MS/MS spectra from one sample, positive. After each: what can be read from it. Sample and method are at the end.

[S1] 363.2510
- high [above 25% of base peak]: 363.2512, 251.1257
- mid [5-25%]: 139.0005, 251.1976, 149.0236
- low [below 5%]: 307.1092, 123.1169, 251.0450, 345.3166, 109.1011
Tentatively Bis(2-ethylhexyl), CCCCC(CC)COC(=O)C=CC(=O)OCC(CC)CCCC (C20H36O4, [M+Na]+). Class: Fatty Acyls. Retention 1732 s.
Fragment ions: 363.2512 C20H36NaO4+ precursor; 251.1976 C14H28NaO2+; 251.1257 C12H20NaO4+; 139.0005 C4H4NaO4+
Candidates for C20H36O4 [M+Na]+, with the chance of each: 0.50 Bis(2-ethylhexyl), CCCCC(CC)COC(=O)C=CC(=O)OCC(CC)CCCC; 0.07 2-Butenedioic acid (2Z)-, dioctyl ester, CCCCCCCCOC(=O)C=CC(=O)OCCCCCCCC; 0.03 bis(6-methylheptyl) (Z)-but-2-enedioate, CC(C)CCCCCOC(=O)C=CC(=O)OCCCCCC(C)C; 0.40 none of these

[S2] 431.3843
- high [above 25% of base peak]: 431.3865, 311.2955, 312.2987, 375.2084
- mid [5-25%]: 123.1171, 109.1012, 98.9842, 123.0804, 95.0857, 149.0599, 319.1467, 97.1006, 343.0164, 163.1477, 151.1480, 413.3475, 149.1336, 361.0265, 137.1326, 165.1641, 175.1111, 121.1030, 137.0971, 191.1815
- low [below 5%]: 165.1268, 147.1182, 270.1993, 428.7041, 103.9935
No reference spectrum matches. Formula: undetermined. By mass alone: 165.1641 C12H21+, 163.1477 C12H19+, 151.1480 C11H19+, 137.1326 C10H17+, 123.1171 C9H15+, 123.0804 C8H11O+, 109.1012 C8H13+, 97.1006 C7H13+, 95.0857 C7H11+. Retention 1714 s.

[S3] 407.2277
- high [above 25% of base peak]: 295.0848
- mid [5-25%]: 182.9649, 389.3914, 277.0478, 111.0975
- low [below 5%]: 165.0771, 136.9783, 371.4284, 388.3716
Ion formula probably C20H39O4S2+. A better scan would help confirm this. Much of the strong signal is not assigned to this ion. Retention 1655 s.

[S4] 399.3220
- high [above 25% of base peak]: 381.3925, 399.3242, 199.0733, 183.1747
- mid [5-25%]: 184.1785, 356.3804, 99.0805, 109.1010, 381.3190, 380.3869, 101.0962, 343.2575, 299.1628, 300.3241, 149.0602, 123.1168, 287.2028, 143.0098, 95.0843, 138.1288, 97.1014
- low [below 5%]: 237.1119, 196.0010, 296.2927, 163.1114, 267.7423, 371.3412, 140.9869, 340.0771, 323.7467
Ion formula probably C22H43N2O4+. This spectrum alone may not be enough to confirm it. Retention 1735 s.

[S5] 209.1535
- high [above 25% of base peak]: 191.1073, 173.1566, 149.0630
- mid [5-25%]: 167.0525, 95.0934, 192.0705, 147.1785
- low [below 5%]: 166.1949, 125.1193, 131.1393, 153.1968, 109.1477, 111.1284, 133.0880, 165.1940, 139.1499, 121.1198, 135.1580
Composition C13H21O2+; not identified further. A better scan would help confirm this. Much of the strong signal is not assigned to this ion. Retention 1710 s.

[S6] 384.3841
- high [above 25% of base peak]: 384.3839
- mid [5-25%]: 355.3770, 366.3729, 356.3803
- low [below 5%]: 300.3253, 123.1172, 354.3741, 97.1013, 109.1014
Ion formula probably C24H50NO2+. Retention 1725 s.

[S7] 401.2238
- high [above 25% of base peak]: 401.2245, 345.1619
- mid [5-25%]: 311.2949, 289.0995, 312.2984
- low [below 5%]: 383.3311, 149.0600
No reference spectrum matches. Candidate ion formulas, none certain: C24H34O3P+ 0.14. Precursor loses C4H8 to 345.1619. Retention 1716 s.

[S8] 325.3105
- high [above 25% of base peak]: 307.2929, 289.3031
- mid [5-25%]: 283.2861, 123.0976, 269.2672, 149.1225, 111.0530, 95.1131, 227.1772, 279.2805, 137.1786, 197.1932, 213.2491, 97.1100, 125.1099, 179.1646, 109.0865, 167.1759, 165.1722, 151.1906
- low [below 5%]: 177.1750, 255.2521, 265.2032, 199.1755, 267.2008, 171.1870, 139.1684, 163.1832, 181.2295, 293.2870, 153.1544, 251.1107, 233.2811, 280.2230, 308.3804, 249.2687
Composition C21H41O2+; not identified further. A better scan would help confirm this. Much of the strong signal is not assigned to this ion. Retention 1672 s.

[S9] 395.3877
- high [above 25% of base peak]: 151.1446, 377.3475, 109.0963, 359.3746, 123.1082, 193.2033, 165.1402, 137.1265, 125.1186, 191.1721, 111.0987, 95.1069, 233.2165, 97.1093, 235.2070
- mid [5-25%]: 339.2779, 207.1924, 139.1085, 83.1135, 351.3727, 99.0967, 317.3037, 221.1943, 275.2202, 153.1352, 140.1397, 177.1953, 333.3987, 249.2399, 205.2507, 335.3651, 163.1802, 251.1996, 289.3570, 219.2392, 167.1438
Composition C26H51O2+; not identified further. A better scan would help confirm this. Much of the strong signal is not assigned to this ion. Retention 1729 s.

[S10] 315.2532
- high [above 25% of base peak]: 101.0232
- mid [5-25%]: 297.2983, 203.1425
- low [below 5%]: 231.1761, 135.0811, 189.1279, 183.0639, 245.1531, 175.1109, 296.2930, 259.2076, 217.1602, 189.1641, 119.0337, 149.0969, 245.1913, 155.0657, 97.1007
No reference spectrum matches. Candidate ion formulas, none certain: C18H35O4+ 0.41. By mass alone: 101.0232 C4H5O3+. Retention 1640 s.

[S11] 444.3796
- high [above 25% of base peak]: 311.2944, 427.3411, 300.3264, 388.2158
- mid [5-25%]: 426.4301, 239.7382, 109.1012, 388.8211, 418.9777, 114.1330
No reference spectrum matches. Candidate ion formulas, none certain: C24H50N3O4+ 0.32. By mass alone: 109.1012 C8H13+. Retention 1691 s.

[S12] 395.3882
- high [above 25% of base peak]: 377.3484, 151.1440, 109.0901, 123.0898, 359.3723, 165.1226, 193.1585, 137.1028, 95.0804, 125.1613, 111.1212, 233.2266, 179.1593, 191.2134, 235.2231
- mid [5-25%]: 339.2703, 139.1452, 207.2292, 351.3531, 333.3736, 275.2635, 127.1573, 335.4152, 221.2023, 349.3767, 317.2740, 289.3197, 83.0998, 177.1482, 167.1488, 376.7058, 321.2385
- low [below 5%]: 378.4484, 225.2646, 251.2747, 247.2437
Composition C26H51O2+; not identified further. A better scan would help confirm this. Much of the strong signal is not assigned to this ion. Retention 1662 s.

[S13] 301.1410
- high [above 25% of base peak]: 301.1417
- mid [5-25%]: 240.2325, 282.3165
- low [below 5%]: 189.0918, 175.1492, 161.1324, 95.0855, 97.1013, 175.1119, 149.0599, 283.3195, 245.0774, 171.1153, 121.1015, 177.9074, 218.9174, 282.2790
Composition C16H22NaO4+; not identified further. A better scan would help confirm this. Retention 1663 s.

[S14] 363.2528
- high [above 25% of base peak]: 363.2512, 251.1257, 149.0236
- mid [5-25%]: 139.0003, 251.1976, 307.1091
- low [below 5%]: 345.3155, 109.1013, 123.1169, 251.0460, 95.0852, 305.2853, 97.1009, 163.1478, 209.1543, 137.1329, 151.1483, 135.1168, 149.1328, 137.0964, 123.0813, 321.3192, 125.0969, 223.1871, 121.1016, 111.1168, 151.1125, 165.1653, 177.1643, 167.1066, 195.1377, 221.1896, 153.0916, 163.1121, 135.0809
[M+Na]+ of C20H36O4; probably Bis(2-ethylhexyl), CCCCC(CC)COC(=O)C=CC(=O)OCC(CC)CCCC or a near isomer. Class: Fatty Acyls. Retention 1662 s.
Fragment ions: 363.2512 C20H36NaO4+ precursor; 251.1976 C14H28NaO2+; 251.1257 C12H20NaO4+; 139.0003 C4H4NaO4+; 123.1169 C9H15+; 109.1013 C8H13+; 95.0852 C7H11+
Candidates for C20H36O4 [M+Na]+, with the chance of each: 0.36 Bis(2-ethylhexyl), CCCCC(CC)COC(=O)C=CC(=O)OCC(CC)CCCC; 0.07 2-Butenedioic acid (2Z)-, dioctyl ester, CCCCCCCCOC(=O)C=CC(=O)OCCCCCCCC; 0.03 bis(6-methylheptyl) (Z)-but-2-enedioate, CC(C)CCCCCOC(=O)C=CC(=O)OCCCCCC(C)C; 0.54 none of these

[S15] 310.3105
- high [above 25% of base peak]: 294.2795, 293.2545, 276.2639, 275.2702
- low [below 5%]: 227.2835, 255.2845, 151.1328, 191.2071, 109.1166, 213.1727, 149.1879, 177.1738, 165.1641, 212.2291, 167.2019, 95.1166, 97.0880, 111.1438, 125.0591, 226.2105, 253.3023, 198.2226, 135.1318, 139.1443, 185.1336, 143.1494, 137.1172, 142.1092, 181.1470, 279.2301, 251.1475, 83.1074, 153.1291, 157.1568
Ion formula probably C20H40NO+. Retention 1670 s.

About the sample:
Source: Homo sapiens
Acquired on: LTQ Orbitrap Velos
Treatment: mock infection
Extract: MPLEx chloroform phase (lipids)
Time: 0 h
Method: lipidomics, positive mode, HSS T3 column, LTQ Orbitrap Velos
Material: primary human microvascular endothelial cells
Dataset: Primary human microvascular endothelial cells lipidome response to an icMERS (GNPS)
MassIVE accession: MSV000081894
